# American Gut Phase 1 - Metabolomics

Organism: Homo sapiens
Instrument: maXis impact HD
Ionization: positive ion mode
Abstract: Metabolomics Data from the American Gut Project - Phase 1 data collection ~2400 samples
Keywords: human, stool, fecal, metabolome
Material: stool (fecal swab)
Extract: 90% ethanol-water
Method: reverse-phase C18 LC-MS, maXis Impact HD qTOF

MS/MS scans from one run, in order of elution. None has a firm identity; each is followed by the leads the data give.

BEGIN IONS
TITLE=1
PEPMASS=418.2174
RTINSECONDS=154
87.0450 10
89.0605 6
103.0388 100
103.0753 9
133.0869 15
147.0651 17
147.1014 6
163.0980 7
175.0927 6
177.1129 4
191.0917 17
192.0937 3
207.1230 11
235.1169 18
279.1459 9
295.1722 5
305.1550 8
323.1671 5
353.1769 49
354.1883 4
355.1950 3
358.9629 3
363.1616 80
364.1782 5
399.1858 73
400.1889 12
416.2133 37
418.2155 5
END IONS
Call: Fragments with one fitting formula: 103.0753 C5H11O2+, 103.0388 C4H7O3+, 89.0605 C4H9O2+. Formula: undetermined. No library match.

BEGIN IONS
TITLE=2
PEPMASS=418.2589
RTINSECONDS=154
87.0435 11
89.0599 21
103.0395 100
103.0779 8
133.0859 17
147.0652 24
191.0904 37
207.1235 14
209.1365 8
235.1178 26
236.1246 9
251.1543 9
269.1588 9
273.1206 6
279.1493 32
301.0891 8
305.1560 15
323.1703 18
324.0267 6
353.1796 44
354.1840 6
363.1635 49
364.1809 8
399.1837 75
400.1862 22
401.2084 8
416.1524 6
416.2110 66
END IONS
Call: Fragments with one fitting formula: 103.0395 C4H7O3+, 89.0599 C4H9O2+, 87.0435 C4H7O2+. Formula: undetermined. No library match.

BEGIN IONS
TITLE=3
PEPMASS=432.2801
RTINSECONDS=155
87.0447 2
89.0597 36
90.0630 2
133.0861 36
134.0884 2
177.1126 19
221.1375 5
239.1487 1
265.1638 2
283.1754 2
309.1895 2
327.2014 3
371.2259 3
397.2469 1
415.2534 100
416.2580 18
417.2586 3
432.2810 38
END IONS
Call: Likely Nonaethylene glycol, OCCOCCOCCOCCOCCOCCOCCOCCOCCO (C18H38O10, [M+NH4]+). Likely class: Organooxygen compounds.
Assigned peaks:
- 89.0597 C4H9O2+
- 221.1375 C10H21O5+
- 415.2534 C18H39O10+ loss of NH3
- 432.2810 precursor
Candidates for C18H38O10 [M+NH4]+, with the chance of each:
- 0.87 Nonaethylene glycol, OCCOCCOCCOCCOCCOCCOCCOCCOCCO
- 0.13 something else

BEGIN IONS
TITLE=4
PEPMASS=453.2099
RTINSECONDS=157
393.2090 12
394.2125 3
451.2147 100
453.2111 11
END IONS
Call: The ion is C18H38KO10+. Another ion of the same compound would help confirm this. Much of the strong signal is not assigned to this ion.

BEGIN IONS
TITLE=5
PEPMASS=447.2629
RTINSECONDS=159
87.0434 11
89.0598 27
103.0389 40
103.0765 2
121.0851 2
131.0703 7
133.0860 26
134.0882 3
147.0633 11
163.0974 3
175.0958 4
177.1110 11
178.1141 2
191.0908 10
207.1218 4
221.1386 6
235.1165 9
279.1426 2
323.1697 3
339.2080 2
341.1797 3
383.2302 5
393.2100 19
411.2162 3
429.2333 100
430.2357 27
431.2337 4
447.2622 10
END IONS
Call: Fragments with one fitting formula: 131.0703 C6H11O3+, 103.0389 C4H7O3+, 89.0598 C4H9O2+, 87.0434 C4H7O2+. Formula: undetermined. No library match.

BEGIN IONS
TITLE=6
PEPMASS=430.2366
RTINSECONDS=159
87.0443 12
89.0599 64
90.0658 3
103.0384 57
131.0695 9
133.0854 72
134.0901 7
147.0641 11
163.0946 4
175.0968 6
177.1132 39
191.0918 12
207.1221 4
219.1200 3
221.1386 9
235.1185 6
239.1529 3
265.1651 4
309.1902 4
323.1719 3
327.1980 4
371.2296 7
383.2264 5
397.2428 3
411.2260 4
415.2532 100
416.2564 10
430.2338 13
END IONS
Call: Fragments with one fitting formula: 103.0384 C4H7O3+, 89.0599 C4H9O2+, 87.0443 C4H7O2+. Formula: undetermined. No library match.

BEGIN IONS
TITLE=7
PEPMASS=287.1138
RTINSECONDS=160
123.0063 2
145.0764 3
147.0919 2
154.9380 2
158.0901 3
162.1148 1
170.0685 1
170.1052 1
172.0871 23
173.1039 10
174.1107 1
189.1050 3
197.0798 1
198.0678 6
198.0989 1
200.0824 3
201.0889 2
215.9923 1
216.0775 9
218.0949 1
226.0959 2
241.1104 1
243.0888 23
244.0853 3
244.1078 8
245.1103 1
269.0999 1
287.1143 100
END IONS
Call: Likely 10-(2-hydroxyethyl)-7,8-dimethylbenzo[g]pteridine-2,4-dione, Cc1cc2nc3c(=O)[nH]c(=O)nc-3n(CCO)c2cc1C (C14H14N4O3, [M+H]+). Likely class: Pteridines and derivatives.
Assigned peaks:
- 145.0764 C9H9N2+ loss of C5H6N2O3
- 147.0919 C9H11N2+ loss of C5H4N2O3
- 172.0871 C10H10N3+ loss of C4H5NO3
- 200.0824 C11H10N3O+ loss of C3H5NO2
- 226.0959 C13H12N3O+ loss of CH3NO2
- 244.1078 C13H14N3O2+ loss of HNCO
- 287.1143 precursor
Candidates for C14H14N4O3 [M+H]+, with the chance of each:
- 0.74 10-(2-hydroxyethyl)-7,8-dimethylbenzo[g]pteridine-2,4-dione, Cc1cc2nc3c(=O)[nH]c(=O)nc-3n(CCO)c2cc1C
- 0.26 something else

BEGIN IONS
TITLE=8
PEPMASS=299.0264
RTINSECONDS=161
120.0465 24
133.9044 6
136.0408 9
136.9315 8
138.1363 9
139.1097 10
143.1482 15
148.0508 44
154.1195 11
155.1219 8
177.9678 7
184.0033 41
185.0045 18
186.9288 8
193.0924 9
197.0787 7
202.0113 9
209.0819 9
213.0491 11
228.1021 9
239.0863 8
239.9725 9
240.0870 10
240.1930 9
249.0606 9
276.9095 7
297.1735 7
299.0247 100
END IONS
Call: Ion formula probably C10H11N4O3S2+. This scan alone may not settle the call.

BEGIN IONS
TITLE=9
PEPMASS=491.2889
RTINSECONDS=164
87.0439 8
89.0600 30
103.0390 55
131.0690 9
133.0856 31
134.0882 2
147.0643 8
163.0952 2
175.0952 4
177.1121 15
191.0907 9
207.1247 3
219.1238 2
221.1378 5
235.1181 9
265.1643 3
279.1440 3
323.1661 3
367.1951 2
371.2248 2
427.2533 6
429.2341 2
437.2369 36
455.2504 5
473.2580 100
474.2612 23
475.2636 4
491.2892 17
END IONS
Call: Ion formula probably C28H44O5P+. The call may need more than this one scan.

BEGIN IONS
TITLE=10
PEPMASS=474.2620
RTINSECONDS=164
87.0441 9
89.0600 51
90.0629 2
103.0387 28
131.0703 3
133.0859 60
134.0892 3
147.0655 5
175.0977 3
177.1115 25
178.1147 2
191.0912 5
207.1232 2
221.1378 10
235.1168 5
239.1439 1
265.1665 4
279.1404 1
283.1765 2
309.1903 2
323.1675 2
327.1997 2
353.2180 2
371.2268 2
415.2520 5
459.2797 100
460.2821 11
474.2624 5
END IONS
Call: Fragments with one fitting formula: 103.0387 C4H7O3+, 89.0600 C4H9O2+, 87.0441 C4H7O2+. Formula: undetermined. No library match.

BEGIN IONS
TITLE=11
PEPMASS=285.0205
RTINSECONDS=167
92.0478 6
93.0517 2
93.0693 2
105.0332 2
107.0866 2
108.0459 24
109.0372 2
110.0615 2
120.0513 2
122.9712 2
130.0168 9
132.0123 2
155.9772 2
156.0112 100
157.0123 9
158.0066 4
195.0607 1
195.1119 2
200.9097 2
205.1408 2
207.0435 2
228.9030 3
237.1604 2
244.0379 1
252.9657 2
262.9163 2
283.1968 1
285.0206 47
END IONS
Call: Likely Sulfachloropyridazine, Nc1ccc(S(=O)(=O)Nc2ccc(Cl)nn2)cc1 (C10H9ClN4O2S, [M+H]+). Likely class: Benzene and substituted derivatives.
Assigned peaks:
- 130.0168 C4H5ClN3+ loss of C6H5NO2S
- 156.0112 C6H6NO2S+ loss of C4H4ClN3
- 285.0206 precursor
Candidates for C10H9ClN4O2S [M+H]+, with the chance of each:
- 0.89 Sulfachloropyridazine, Nc1ccc(S(=O)(=O)Nc2ccc(Cl)nn2)cc1
- 0.04 Sulfaclozine, Nc1ccc(S(=O)(=O)Nc2cncc(Cl)n2)cc1
- 0.07 something else

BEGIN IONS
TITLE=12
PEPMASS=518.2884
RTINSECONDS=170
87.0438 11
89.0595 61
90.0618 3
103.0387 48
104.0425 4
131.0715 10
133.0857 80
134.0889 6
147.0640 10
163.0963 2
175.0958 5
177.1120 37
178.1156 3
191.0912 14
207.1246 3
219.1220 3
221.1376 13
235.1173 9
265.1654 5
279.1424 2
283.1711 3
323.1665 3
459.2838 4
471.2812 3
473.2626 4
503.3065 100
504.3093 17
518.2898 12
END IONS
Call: Fragments with one fitting formula: 103.0387 C4H7O3+, 89.0595 C4H9O2+, 87.0438 C4H7O2+. Formula: undetermined. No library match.

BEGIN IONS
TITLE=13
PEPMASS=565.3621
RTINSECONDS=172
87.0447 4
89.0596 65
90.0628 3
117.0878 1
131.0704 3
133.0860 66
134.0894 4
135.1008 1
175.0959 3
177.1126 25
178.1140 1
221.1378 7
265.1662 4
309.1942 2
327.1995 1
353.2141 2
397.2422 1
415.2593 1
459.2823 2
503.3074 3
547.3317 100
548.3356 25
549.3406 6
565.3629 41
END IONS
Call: Fragments with one fitting formula: 89.0596 C4H9O2+. Formula: undetermined. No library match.

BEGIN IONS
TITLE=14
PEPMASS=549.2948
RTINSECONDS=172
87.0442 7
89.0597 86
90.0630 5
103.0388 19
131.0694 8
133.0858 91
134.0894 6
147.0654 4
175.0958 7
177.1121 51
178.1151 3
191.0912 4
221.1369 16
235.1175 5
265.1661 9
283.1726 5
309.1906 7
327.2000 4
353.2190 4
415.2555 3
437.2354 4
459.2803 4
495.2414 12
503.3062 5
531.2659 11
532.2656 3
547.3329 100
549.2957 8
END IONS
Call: Fragments with one fitting formula: 103.0388 C4H7O3+, 89.0597 C4H9O2+, 87.0442 C4H7O2+. Formula: undetermined. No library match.

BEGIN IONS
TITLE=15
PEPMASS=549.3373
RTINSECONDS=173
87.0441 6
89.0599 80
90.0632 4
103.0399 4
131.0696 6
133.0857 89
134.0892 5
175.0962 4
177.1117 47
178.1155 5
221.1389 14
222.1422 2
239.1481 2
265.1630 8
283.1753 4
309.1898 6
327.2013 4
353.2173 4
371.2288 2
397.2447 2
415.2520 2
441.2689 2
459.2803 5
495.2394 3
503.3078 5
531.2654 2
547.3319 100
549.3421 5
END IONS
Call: Fragments with one fitting formula: 89.0599 C4H9O2+, 87.0441 C4H7O2+. Formula: undetermined. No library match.

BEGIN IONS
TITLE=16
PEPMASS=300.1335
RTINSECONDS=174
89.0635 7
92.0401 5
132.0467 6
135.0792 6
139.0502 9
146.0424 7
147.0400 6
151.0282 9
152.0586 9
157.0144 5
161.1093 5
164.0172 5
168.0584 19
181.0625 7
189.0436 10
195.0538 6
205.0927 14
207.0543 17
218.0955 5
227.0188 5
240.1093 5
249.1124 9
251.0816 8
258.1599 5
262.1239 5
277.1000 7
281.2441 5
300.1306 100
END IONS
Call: Ion formula probably C11H19ClN7O+. This scan alone may not settle the call.

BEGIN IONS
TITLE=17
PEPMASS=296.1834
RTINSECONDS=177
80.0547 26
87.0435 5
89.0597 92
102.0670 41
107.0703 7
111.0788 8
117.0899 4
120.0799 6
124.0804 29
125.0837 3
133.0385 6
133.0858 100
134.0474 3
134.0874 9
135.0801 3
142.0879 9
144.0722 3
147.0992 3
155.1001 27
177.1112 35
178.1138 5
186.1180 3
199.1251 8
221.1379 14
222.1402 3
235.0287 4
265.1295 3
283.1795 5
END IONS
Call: Fragments with one fitting formula: 120.0799 C8H10N+, 107.0703 C4H11O3+, 89.0597 C4H9O2+. Formula: undetermined. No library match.

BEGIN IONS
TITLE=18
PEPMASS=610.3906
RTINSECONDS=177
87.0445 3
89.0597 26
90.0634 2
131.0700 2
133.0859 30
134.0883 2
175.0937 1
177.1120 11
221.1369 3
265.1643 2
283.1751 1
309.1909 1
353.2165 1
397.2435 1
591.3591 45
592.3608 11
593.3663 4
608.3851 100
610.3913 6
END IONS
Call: Fragments with one fitting formula: 89.0597 C4H9O2+. Formula: undetermined. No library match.

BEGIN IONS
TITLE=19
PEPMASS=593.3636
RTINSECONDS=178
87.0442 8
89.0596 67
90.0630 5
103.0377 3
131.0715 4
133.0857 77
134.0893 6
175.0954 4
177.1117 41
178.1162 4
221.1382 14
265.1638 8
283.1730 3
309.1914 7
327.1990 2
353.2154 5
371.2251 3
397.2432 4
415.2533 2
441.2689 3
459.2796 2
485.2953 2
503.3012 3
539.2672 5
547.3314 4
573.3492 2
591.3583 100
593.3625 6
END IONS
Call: Fragments with one fitting formula: 89.0596 C4H9O2+, 87.0442 C4H7O2+. Formula: undetermined. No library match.
